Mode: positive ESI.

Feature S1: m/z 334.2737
DOMINANT (> 60 %): 334.2742 [precursor] | MINOR (5–25 %): 80.0497 [C5H6N+] | TRACE (≤ 5 %): 55.0548; 57.0704 [C4H9+]; 67.0547; 69.0703 [C5H9+]; 81.0701 [C6H9+]; 83.0856 [C6H11+]; 93.0701; 95.0855 [C7H11+]; 99.0803; 107.0858
Assignment: [M]+ of C21H36NO2; probably 16-pyridin-1-ium-1-ylhexadecanoic acid, O=C(O)CCCCCCCCCCCCCCC[n+]1ccccc1 or a near isomer. Estimated probability 0.72. Retention 299 s.
Ranked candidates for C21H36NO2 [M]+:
  72% 16-pyridin-1-ium-1-ylhexadecanoic acid, O=C(O)CCCCCCCCCCCCCCC[n+]1ccccc1
  28% other

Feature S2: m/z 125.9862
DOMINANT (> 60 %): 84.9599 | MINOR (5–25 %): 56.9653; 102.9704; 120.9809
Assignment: Reads as calcium adduct ion (CaC3H4NO2+). Estimated probability 0.65. Retention 300 s.

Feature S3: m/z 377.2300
DOMINANT (> 60 %): 377.2302 [precursor] | MINOR (5–25 %): 57.0703 [C4H9+]; 81.0702 [C6H9+]; 95.0855 [C7H11+]; 99.0343; 105.0701 [C8H9+]; 121.1010 [C9H13+]; 123.1170 [C9H15+]; 125.8351; 359.2188 [C20H32NaO4+ (loss of H2O)]; 369.4118 | TRACE (≤ 5 %): 102.0850
Assignment: Ion C20H34NaO5+, likely [M+Na]+ of C20H34O5; structure open. Estimated probability 0.70. Retention 301 s.
Ranked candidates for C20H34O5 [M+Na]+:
  30% alprostadil, CCCCCC(O)C=CC1C(O)CC(=O)C1CCCCCCC(=O)O
  3% CCCCCCC=CC1CCC(=O)C1CCCCC(CC(=O)O)OO
  67% other

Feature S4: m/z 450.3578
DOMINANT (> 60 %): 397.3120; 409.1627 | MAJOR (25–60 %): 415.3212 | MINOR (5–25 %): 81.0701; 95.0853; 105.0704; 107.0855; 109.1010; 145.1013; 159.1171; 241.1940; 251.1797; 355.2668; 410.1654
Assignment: Ion C27H48NO4+, likely [M+NH4]+ of C27H44O4; structure open. Much of the strong signal is not assigned to this ion. Retention 302 s.

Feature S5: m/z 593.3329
DOMINANT (> 60 %): 180.1021 [C10H14NO2+] | MAJOR (25–60 %): 303.1699 [C17H23N2O3+] | MINOR (5–25 %): 124.0757 [C7H10NO+]; 181.1057 | TRACE (≤ 5 %): 304.1728; 343.1638; 344.1741; 468.2502
Assignment: Tentatively Urobilinogen, CCC1=C(C)C(Cc2[nH]c(Cc3[nH]c(CC4NC(=O)C(C)=C4CC)c(C)c3CCC(=O)O)c(CCC(=O)O)c2C)NC1=O (C33H44N4O6, [M+H]+). Estimated probability 0.65. Retention 302 s.
Ranked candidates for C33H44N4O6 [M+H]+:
  65% Urobilinogen, CCC1=C(C)C(Cc2[nH]c(Cc3[nH]c(CC4NC(=O)C(C)=C4CC)c(C)c3CCC(=O)O)c(CCC(=O)O)c2C)NC1=O
  6% CCC1=C(C)C(Cc2[nH]c(Cc3[nH]c(CC4NC(=O)C(CC)=C4C)c(C)c3CCC(=O)O)c(CCC(=O)O)c2C)NC1=O
  29% other

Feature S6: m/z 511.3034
DOMINANT (> 60 %): 511.3045 [precursor] | MAJOR (25–60 %): 165.0913 [C10H13O2+] | MINOR (5–25 %): 81.0701 [C6H9+]; 85.0647 [C5H9O+]; 95.0854 [C7H11+]; 107.0857 [C8H11+]; 109.1013 [C8H13+]; 135.1160 [C10H15+]; 205.1228 [C13H17O2+] | TRACE (≤ 5 %): 54.0646
Assignment: Tentative composition C29H44NaO6+. Estimated probability 0.65. Retention 305 s.
Ranked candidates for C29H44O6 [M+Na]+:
  17% COc1cc(C)c(OC)c(CC=C(C)CC(=O)C=C(C)CCC=C(C)C(O)CC(O)C(C)(C)O)c1
  6% COc1ccc(CC=C(C)CC(=O)C=C(C)CCC=C(C)C(O)CC(O)C(C)(C)O)c(OC)c1C
  77% other

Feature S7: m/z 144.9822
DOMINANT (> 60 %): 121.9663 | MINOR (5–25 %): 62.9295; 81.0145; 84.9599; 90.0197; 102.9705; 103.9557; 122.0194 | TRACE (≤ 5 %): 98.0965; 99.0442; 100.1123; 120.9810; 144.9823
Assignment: Likely inorganic or metal-containing ion. Estimated probability 0.80. Retention 306 s.

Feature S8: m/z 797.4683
DOMINANT (> 60 %): 141.0184 [C6H5O4+]; 423.3626 [C30H47O+] | MAJOR (25–60 %): 85.0286 [C4H5O2+]; 95.0856 [C7H11+]; 109.1013 [C8H13+]; 121.1011 [C9H13+]; 149.1325 [C11H17+]; 175.1483 [C13H19+]; 203.1799 [C15H23+]; 217.1952 [C16H25+]; 441.3722 [C30H49O2+] | MINOR (5–25 %): 147.1169 [C11H15+]; 163.1485 [C12H19+]; 233.1901 [C16H25O+]
Assignment: Tentatively Soyasaponin III, CC1(C)CC(O)C2(C)CCC3(C)C(=CCC4C5(C)CCC(OC6OC(C(=O)O)C(O)C(O)C6OC6OC(CO)C(O)C(O)C6O)C(C)(CO)C5CCC43C)C2C1 or a related isomer (C42H68O14, [M+H]+). Estimated probability 0.52. Retention 307 s.
Ranked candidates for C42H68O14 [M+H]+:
  29% Soyasaponin III, CC1(C)CC(O)C2(C)CCC3(C)C(=CCC4C5(C)CCC(OC6OC(C(=O)O)C(O)C(O)C6OC6OC(CO)C(O)C(O)C6O)C(C)(CO)C5CCC43C)C2C1
  71% other

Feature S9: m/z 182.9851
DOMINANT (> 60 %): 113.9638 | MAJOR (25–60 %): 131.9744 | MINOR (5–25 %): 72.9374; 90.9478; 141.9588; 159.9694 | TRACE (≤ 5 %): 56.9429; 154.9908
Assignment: Likely inorganic or metal-containing ion. Estimated probability 0.80. Retention 307 s.

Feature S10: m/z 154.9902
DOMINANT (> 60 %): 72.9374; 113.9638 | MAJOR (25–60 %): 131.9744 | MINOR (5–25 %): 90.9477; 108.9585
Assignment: Likely inorganic or metal-containing ion. Estimated probability 0.80. Retention 309 s.

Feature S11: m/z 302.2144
DOMINANT (> 60 %): 165.1641 [C12H21+]; 189.1639 [C14H21+] | MAJOR (25–60 %): 81.0703 [C6H9+]; 95.0856 [C7H11+]; 109.1013 [C8H13+]; 133.1012 [C10H13+]; 180.1020; 207.1743 [C14H23O+ (loss of C2H9NOS)] | MINOR (5–25 %): 67.0547 [C5H7+]; 69.0703 [C5H9+]; 83.0858 [C6H11+]; 107.0857 [C8H11+]; 119.0858 [C9H11+]; 123.1168 [C9H15+]
Assignment: Tentative composition C16H32NO2S+. A better scan would help confirm this. Estimated probability 0.79. Retention 309 s.

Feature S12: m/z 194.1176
DOMINANT (> 60 %): 194.1178 [precursor] | MAJOR (25–60 %): 135.0441 [C8H7O2+ (loss of C3H9N)] | MINOR (5–25 %): 58.0656 [C3H8N+] | TRACE (≤ 5 %): 107.0492; 136.0478; 166.0866
Assignment: Tentatively (4-carboxyphenyl)methyl-trimethylazanium, C[N+](C)(C)Cc1ccc(C(=O)O)cc1 (C11H16NO2, [M]+). Estimated probability 0.58. Retention 312 s.
Ranked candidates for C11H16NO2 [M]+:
  58% (4-carboxyphenyl)methyl-trimethylazanium, C[N+](C)(C)Cc1ccc(C(=O)O)cc1
  6% (3-carboxyphenyl)methyl-trimethylazanium, C[N+](C)(C)Cc1cccc(C(=O)O)c1
  36% other

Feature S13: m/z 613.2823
DOMINANT (> 60 %): 462.2677 [C22H40NO9+] | MAJOR (25–60 %): 126.0220 [C2H8NO3S+]; 337.2527; 480.2782 [C22H42NO10+] | MINOR (5–25 %): 159.1176 [C12H15+]; 208.0636 [C7H14NO4S+]; 209.1324; 213.1649 [C16H21+]; 227.1438 [C16H19O+]; 227.1806 [C17H23+]; 319.2428; 463.2710; 498.2898 [C23H48NO6S2+]; 516.3007 [C26H46NO7S+ (loss of H3NO3S)]
Assignment: Tentatively 3-Sulfocholyltaurine, CC(CCC(=O)NCCS(=O)(=O)O)C1CCC2C3C(O)CC4CC(OS(=O)(=O)O)CCC4(C)C3CC(O)C12C or a related isomer (C26H45NO10S2, [M+NH4]+). Estimated probability 0.52. Retention 314 s.
Ranked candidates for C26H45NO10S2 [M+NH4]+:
  28% 3-Sulfocholyltaurine, CC(CCC(=O)NCCS(=O)(=O)O)C1CCC2C3C(O)CC4CC(OS(=O)(=O)O)CCC4(C)C3CC(O)C12C
  14% CC(CCC(=O)NCCS(=O)(=O)O)C1CCC2C3C(OS(=O)(=O)O)CC4CC(O)CCC4(C)C3CC(O)C12C
  3% CC(CCC(=O)NCCS(=O)(=O)O)C1CCC2C3C(O)CC4CC(O)CCC4(C)C3CC(OS(=O)(=O)O)C12C (in silico)
  55% other

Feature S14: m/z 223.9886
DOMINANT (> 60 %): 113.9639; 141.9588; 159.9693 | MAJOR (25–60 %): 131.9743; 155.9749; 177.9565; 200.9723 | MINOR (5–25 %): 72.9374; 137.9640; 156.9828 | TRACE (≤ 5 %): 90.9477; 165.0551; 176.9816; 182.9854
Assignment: Likely inorganic or metal-containing ion. Estimated probability 0.80. Retention 314 s.

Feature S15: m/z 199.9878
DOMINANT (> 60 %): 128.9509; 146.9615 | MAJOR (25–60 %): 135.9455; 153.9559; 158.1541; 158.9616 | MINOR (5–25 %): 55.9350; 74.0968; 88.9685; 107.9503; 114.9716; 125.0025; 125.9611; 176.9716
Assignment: Likely inorganic or metal-containing ion. Estimated probability 0.80. Retention 314 s.

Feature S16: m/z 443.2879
DOMINANT (> 60 %): 443.2889 [precursor] | MAJOR (25–60 %): 85.0286 [C4H5O2+] | MINOR (5–25 %): 60.0813 [C3H10N+] | TRACE (≤ 5 %): 69.0702 [C5H9+]; 81.0701 [C6H9+]; 83.0856; 86.0319; 95.0855 [C7H11+]; 97.1013 [C7H13+]; 107.0855; 109.1013 [C8H13+]; 123.1167; 133.1015; 149.0965 [C10H13O+]
Assignment: Tentative composition C24H40N2NaO4+. Another ion of the same compound would help confirm this. Estimated probability 0.90. Retention 315 s.

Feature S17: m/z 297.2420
DOMINANT (> 60 %): 81.0701 [C6H9+]; 95.0856 [C7H11+]; 109.1013 [C8H13+] | MAJOR (25–60 %): 67.0546 [C5H7+]; 121.1012 [C9H13+]; 123.1169 [C9H15+]; 232.9283; 279.2318 [C18H31O2+ (loss of H2O)] | MINOR (5–25 %): 69.0703 [C5H9+]; 83.0857 [C6H11+]; 93.0702 [C7H9+]; 135.1167 [C10H15+]; 250.9384; 261.2216 [C18H29O+ (loss of 2 H2O)]
Assignment: Tentatively the lipid FA 18:1;O2 (C18H34O4, [M+H-H2O]+). Estimated probability 0.55. Retention 316 s.

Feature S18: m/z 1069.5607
DOMINANT (> 60 %): 85.0286 [C4H5O2+]; 145.0497 [C6H9O4+]; 423.3629 [C30H47O+] | MAJOR (25–60 %): 95.0856 [C7H11+]; 109.1013 [C8H13+]; 127.0391 [C6H7O3+]; 141.0185 [C6H5O4+]; 177.1640 [C13H21+]; 203.1795 [C15H23+]; 217.1953 [C16H25+]; 405.3506 [C30H45+] | MINOR (5–25 %): 71.0496 [C4H7O+]; 129.0548 [C6H9O3+]; 201.1642 [C15H21+]
Assignment: [M+H]+ of C54H84O21; probably Soyasaponin bg, CC1=C(O)C(=O)CC(OC2CC(C)(C)CC3C4=CCC5C6(C)CCC(OC7OC(C(=O)O)C(O)C(O)C7OC7OC(CO)C(O)C(O)C7OC7OC(C)C(O)C(O)C7O)C(C)(CO)C6CCC5(C)C4(C)CCC23C)O1 or a near isomer. Estimated probability 0.90. Retention 318 s.
Ranked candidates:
  21% Soyasaponin bg, CC1=C(O)C(=O)CC(OC2CC(C)(C)CC3C4=CCC5C6(C)CCC(OC7OC(C(=O)O)C(O)C(O)C7OC7OC(CO)C(O)C(O)C7OC7OC(C)C(O)C(O)C7O)C(C)(CO)C6CCC5(C)C4(C)CCC23C)O1 as [M+H]+
  3% Primulic acid, CC1OC(OC2C(OC3CCC4(C)C(CCC5(C)C4CC=C4C6CC(C)(C)CCC6(CO)C(O)CC45C)C3(C)C)OC(C(=O)O)C(OC3OC(COC4OC(CO)C(O)C(O)C4O)C(O)C(O)C3O)C2O)C(O)C(O)C1O as [M+H-2H2O]+
  76% other

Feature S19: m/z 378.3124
DOMINANT (> 60 %): 378.3120 [precursor] | MAJOR (25–60 %): 305.2944 [C20H37N2+ (loss of C2H3NO2)]; 332.3063 [C21H38N3+ (loss of CH2O2)] | MINOR (5–25 %): 95.0603 [C5H7N2+]; 334.3223 [C21H40N3+ (loss of CO2)] | TRACE (≤ 5 %): 57.0705 [C4H9+]; 79.0548 [C6H7+]; 95.0855 [C7H11+]; 107.0855 [C8H11+]; 125.1512; 135.1166 [C10H15+]; 159.1191; 359.2857
Assignment: Ion C22H40N3O2+, likely [M+H]+ of C22H39N3O2; structure open. Estimated probability 0.75. Retention 319 s.

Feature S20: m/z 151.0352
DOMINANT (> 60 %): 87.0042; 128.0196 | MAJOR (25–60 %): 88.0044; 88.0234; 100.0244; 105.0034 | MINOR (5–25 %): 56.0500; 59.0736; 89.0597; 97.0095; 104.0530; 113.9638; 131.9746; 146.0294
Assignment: Reads as magnesium adduct ion (MgC5H7N2O2+). Estimated probability 0.64. Retention 322 s.

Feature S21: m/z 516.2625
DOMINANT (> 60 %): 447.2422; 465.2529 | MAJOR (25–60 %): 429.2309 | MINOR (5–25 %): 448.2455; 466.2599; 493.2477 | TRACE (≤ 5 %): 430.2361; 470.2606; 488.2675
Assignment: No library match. Candidate ion formulas, none certain: C25H42NO8S+ 0.44. Retention 323 s.

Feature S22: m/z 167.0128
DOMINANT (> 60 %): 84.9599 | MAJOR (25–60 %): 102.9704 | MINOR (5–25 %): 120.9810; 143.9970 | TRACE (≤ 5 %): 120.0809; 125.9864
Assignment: Likely inorganic or metal-containing ion. Estimated probability 0.80. Retention 323 s.

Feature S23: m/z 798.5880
DOMINANT (> 60 %): 309.2574 [C23H33+]; 373.2743 [C24H37O3+]; 391.2849 [C24H39O4+] | MAJOR (25–60 %): 355.2637 [C24H35O2+] | MINOR (5–25 %): 145.1014 [C11H13+]; 149.1326 [C11H17+]; 310.2608; 319.2422 [C24H31+]; 337.2526 [C24H33O+]; 356.2672; 374.2776; 392.2881 | TRACE (≤ 5 %): 215.1798 [C16H23+]; 245.1540
Assignment: [2M+NH4]+ of C24H38O4; probably 12-Ketolithocholic acid, CC(CCC(=O)O)C1CCC2C3CCC4CC(O)CCC4(C)C3CC(=O)C12C or a near isomer. Another ion of the same compound would help confirm this. Estimated probability 0.78. Retention 324 s.

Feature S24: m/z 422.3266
DOMINANT (> 60 %): 309.2570 [C23H33+]; 355.2637 [C24H35O2+ (loss of CH9NO2)]; 373.2743 [C24H37O3+ (loss of CH7NO)] | MAJOR (25–60 %): 145.1017 [C11H13+]; 310.2607; 337.2523 [C24H33O+ (loss of CH11NO3)]; 391.2855 [C24H39O4+ (loss of CH5N)] | MINOR (5–25 %): 133.1015 [C10H13+]; 149.1326 [C11H17+]; 159.1167 [C12H15+]; 213.1642 [C16H21+]; 319.2421 [C24H31+]; 374.2769; 403.2963
Assignment: [M+NH4]+ of C25H40O4; probably methyl (3alpha)-3-hydroxy-12-oxocholan-24-oate, COC(=O)CCC(C)C1CCC2C3CCC4CC(O)CCC4(C)C3CC(=O)C12C or a near isomer. Likely class: Steroids and steroid derivatives. Estimated probability 0.78. Retention 324 s.
Ranked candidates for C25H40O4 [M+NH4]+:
  19% methyl (3alpha)-3-hydroxy-12-oxocholan-24-oate, COC(=O)CCC(C)C1CCC2C3CCC4CC(O)CCC4(C)C3CC(=O)C12C
  7% COC(=O)CCC(C)C1CCC2C3CCC4CCCCC4(C)C3C(O)C(=O)C12C
  5% COC1CCC2(C)C(CCC3C2CC(=O)C2(C)C(C(C)CCC(=O)O)CCC32)C1
  69% other

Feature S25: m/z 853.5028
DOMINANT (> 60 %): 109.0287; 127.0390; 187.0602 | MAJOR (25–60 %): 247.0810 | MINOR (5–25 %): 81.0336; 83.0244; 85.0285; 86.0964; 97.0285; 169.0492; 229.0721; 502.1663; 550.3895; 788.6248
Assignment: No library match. No formula scored well. By mass alone: 109.0287 C6H5O2+, 86.0964 C5H12N+, 85.0285 C4H5O2+, 83.0244 C3H3N2O+, 81.0336 C5H5O+. Retention 329 s.

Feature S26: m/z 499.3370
DOMINANT (> 60 %): 126.0217; 165.0911 [C10H13O2+] | MAJOR (25–60 %): 337.2511 [C22H34NaO+]; 464.2804 | MINOR (5–25 %): 102.0045; 209.1152 [C10H18NaO3+]; 213.1645 [C16H21+]
Assignment: Ion C29H48NaO5+, likely [M+Na]+ of C29H48O5; structure open. A better scan would help confirm this. Estimated probability 0.74. Retention 330 s.

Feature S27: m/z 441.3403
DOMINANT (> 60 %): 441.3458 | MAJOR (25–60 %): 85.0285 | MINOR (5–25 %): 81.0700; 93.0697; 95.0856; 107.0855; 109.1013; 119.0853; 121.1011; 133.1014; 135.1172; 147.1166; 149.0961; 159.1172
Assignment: Tentative composition C25H46NO5+. The selected precursor is its M+1 isotope peak. Estimated probability 0.68. Retention 330 s.

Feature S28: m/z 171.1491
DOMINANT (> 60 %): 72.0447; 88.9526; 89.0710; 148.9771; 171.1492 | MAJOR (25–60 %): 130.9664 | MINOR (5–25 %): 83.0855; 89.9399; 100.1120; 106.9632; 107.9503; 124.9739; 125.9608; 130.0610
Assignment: Ion C9H19N2O+, likely [M+H]+ of C9H18N2O; structure open. Retention 333 s.

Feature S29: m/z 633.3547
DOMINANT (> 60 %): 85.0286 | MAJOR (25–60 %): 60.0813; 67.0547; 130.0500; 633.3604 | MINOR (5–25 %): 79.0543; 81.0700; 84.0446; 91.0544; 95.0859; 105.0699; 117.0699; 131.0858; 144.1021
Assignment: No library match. No formula scored well. By mass alone: 144.1021 C7H14NO2+, 131.0858 C10H11+, 130.0500 C5H8NO3+, 117.0699 C9H9+, 105.0699 C8H9+, 95.0859 C7H11+, 91.0544 C7H7+, 85.0286 C4H5O2+, 84.0446 C4H6NO+, 81.0700 C6H9+, 79.0543 C6H7+, 67.0547 C5H7+, 60.0813 C3H10N+. Commonly read as 91.0544 (benzyl or tropylium), 85.0286 (the acylcarnitine marker), though other structures fit. Retention 333 s.
